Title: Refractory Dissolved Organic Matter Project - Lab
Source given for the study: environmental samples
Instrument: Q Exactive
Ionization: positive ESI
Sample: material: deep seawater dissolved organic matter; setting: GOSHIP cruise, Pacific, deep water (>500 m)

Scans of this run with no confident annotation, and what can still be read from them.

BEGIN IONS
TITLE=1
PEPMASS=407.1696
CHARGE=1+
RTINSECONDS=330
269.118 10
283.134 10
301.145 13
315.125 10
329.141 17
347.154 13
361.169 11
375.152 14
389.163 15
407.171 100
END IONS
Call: Formula: undetermined. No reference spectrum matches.

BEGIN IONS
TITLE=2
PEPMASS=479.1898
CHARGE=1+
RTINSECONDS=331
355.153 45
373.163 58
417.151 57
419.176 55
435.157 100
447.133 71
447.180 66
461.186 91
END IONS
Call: Composition C24H31O10+; not identified further. A better scan would help confirm this.

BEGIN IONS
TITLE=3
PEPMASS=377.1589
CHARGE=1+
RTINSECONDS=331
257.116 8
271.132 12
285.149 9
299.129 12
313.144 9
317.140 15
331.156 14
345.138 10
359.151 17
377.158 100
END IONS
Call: Composition C20H25O7+; not identified further. A better scan would help confirm this.
